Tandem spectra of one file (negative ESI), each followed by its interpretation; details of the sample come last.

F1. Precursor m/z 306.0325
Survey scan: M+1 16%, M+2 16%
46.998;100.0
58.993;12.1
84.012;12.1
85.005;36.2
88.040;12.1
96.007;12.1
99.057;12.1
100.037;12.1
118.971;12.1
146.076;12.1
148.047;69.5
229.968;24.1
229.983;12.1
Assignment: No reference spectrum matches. No confident formula. Fragments with one fitting formula: 99.057 C4H7N2O-, 88.040 C3H6NO2-. Observed at 4.6 min.

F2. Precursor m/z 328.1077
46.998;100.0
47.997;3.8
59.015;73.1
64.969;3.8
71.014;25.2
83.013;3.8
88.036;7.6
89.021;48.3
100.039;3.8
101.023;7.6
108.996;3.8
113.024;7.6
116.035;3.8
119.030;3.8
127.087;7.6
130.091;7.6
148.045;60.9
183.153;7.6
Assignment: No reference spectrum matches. No confident formula. Mass differences fit C6H12O6 to 148.045. Fragments with one fitting formula: 113.024 C5H5O3-, 71.014 C3H3O2-, 59.015 C2H3O2-. Observed at 4.6 min.

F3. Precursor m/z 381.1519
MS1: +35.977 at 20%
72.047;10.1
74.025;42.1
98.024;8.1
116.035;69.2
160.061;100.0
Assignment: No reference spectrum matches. No confident formula. Fragments with one fitting formula: 116.035 C4H6NO3-, 74.025 C2H4NO2-. Possible markers: 74.025 (glycinate). Observed at 4.6 min.

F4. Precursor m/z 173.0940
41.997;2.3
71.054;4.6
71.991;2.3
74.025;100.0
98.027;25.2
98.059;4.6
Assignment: Best ion formula, uncertain: C7H13N2O3-. Observed at 4.6 min.
Peak formulas, by exact mass: 74.025 C2H4NO2- (loss of C5H9NO)

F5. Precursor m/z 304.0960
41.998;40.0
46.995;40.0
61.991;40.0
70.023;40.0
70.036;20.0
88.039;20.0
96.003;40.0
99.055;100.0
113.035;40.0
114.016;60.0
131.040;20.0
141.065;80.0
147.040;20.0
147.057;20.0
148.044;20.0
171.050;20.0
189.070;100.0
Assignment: Ion formula C11H18N3O5S-; adduct and structure open. A better scan would help confirm this. Observed at 4.6 min.
Peak formulas, by exact mass: 189.070 C7H13N2O2S-; 148.044 C5H10NO2S-; 147.057 C8H7N2O-; 147.040 C4H7N2O4-; 113.035 C4H5N2O2-; 46.995 CH3S-; 41.998 CNO-

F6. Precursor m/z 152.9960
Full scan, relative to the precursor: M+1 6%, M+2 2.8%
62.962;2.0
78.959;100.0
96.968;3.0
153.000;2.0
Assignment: Ion formula C3H6O5P-; adduct and structure open. A better scan would help confirm this. Observed at 4.6 min.
Peak formulas, by exact mass: 78.959 O3P- (loss of C3H6O2)

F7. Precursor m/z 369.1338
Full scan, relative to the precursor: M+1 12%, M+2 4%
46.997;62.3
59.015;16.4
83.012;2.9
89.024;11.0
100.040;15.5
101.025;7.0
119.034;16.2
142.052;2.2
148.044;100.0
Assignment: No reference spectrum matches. Formula candidates: C13H25N2O8S- 0.37. Fragments with one fitting formula: 100.040 C4H6NO2-, 89.024 C3H5O3-. Observed at 4.6 min.

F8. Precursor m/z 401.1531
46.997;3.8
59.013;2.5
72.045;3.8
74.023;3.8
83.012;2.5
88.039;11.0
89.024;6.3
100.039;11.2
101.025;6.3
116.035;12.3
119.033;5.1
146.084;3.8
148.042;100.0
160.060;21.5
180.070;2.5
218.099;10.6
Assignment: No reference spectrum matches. No confident formula. Fragments with one fitting formula: 116.035 C4H6NO3-, 89.024 C3H5O3-, 88.039 C3H6NO2-. Observed at 4.6 min.

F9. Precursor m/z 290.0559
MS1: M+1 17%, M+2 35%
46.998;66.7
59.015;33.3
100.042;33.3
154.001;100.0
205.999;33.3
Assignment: Best ion formula, uncertain: C9H18Cl2NO5-. Another ion of the same compound would help confirm this. Much of the strong signal is not assigned to this ion. Observed at 4.6 min.

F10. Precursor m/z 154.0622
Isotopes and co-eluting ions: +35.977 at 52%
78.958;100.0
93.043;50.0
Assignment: Ion formula C6H8N3O2-; adduct and structure open. A better scan would help confirm this. Much of the strong signal is not assigned to this ion. Observed at 4.6 min.

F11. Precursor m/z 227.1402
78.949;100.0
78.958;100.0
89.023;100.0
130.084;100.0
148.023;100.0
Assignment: Best ion formula, uncertain: C11H19N2O3-. A better scan would help confirm this. Much of the strong signal is not assigned to this ion. Observed at 4.6 min.

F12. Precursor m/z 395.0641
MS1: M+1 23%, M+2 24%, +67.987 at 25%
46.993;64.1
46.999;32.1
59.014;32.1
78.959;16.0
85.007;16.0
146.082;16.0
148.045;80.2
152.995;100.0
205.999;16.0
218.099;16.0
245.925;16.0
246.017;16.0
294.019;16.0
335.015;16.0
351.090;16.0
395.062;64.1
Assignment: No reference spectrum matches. No confident formula. Fragments with one fitting formula: 146.082 C6H12NO3-, 59.014 C2H3O2-. Observed at 4.6 min.

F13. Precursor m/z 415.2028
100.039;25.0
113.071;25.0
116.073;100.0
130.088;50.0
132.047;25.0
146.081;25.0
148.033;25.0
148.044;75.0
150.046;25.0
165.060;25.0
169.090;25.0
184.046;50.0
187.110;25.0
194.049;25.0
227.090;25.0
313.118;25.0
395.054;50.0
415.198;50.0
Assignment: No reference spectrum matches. No confident formula. Fragments with one fitting formula: 146.081 C6H12NO3-, 116.073 C5H10NO2-. Observed at 4.6 min.

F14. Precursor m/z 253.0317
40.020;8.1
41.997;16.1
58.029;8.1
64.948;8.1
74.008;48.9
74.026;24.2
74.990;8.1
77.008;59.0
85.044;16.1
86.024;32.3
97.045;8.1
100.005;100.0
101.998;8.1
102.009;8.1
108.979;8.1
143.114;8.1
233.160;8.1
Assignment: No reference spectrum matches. Formula candidates: C7H13N2O4S2- 0.87. The first would be C7H14N2O4S2 as [M-H]-. Assuming C7H13N2O4S2-: peaks explained: 108.979 C2H5OS2-, 100.005 C3H2NO3-, 86.024 C3H4NO2-, 77.008 C2H5OS-, 74.990 C2H3OS-, 74.026 C2H4NO2-, 74.008 C2H4NS-, 58.029 C2H4NO-, 41.997 CNO-, 40.020 C2H2N-. Observed at 4.6 min.

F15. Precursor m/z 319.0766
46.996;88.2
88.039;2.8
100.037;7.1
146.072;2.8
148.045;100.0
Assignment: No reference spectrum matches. Formula candidates: C13H20O5PS- 0.19. Observed at 4.6 min.

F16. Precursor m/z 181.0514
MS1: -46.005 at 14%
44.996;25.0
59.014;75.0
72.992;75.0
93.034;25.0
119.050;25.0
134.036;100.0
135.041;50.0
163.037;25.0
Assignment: Ion formula C9H9O4-; adduct and structure open. Observed at 4.6 min.
Peak formulas, by exact mass: 119.050 C8H7O- (loss of CH2O3); 93.034 C6H5O- (loss of C3H4O3); 72.992 C2HO3-; 59.014 C2H3O2-

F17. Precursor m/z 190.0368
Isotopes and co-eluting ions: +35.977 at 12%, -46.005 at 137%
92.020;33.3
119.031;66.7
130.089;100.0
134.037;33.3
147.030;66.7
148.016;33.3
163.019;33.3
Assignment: Best ion formula, uncertain: C7H4N5O2-. A better scan would help confirm this. Much of the strong signal is not assigned to this ion. Observed at 4.6 min.

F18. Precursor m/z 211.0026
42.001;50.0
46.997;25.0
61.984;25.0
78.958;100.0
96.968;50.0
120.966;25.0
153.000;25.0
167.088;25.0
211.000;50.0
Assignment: Best ion formula, uncertain: C5H8O7P-. A better scan would help confirm this. Much of the strong signal is not assigned to this ion. Observed at 4.6 min.

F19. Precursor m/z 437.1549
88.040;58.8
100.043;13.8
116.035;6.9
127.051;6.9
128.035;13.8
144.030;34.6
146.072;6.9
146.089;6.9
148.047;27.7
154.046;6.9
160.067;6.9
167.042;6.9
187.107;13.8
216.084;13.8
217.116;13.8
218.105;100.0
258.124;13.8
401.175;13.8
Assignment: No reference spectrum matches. No confident formula. Fragments with one fitting formula: 128.035 C5H6NO3-, 116.035 C4H6NO3-, 88.040 C3H6NO2-. The spectrum may be mixed. Observed at 4.6 min.

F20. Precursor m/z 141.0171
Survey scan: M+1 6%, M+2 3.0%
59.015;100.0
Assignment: Likely salt cluster ion: C4H6O4Na-. A better scan would help confirm this. Observed at 4.6 min.

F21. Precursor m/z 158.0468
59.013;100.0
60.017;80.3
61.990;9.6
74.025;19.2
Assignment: Best ion formula, uncertain: C6H8NO4-. Another ion of the same compound would help confirm this. The spectrum may be mixed. Observed at 4.7 min.
Peak formulas, by exact mass: 74.025 C2H4NO2- (loss of C4H4O2); 59.013 C2H3O2- (loss of C4H5NO2)

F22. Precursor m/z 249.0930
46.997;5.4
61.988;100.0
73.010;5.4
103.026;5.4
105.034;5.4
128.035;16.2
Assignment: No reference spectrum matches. Formula candidates: C9H17N2O4S- 0.13. Fragments with one fitting formula: 128.035 C5H6NO3-. The spectrum may be mixed. Observed at 4.7 min.

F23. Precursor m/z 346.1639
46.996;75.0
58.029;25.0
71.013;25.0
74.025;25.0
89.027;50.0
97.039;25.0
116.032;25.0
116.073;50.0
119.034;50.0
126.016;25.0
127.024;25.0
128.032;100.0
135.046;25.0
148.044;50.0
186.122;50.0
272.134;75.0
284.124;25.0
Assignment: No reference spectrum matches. No confident formula. Fragments with one fitting formula: 74.025 C2H4NO2-, 71.013 C3H3O2-, 58.029 C2H4NO-. Possible markers: 74.025 (glycinate). Observed at 4.7 min.

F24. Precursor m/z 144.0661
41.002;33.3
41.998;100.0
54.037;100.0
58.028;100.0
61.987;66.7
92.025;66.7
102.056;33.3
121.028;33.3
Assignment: Ion formula C6H10NO3-; adduct and structure open. A better scan would help confirm this. Much of the strong signal is not assigned to this ion. Observed at 4.7 min.

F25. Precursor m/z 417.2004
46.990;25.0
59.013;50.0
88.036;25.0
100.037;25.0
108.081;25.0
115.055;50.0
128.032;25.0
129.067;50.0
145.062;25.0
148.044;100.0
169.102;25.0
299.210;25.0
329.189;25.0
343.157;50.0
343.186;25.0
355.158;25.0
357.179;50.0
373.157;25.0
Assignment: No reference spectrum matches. No confident formula. Mass differences fit C2H4O2 to 357.179. Fragments with one fitting formula: 169.102 C13H13-, 108.081 C7H10N-, 59.013 C2H3O2-. The spectrum may be mixed. Observed at 4.7 min.

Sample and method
Species: Homo sapiens
Instrument: ABI Sciex 6600 TripleTOF
Preparation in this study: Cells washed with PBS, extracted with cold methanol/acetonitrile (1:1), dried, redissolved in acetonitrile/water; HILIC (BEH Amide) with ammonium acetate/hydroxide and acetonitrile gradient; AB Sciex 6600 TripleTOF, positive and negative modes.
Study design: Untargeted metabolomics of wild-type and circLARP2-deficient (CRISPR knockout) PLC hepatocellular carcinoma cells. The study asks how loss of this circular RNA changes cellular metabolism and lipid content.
Material: Cultured cells
Strain: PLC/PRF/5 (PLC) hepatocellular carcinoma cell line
Genotype: wild type
Run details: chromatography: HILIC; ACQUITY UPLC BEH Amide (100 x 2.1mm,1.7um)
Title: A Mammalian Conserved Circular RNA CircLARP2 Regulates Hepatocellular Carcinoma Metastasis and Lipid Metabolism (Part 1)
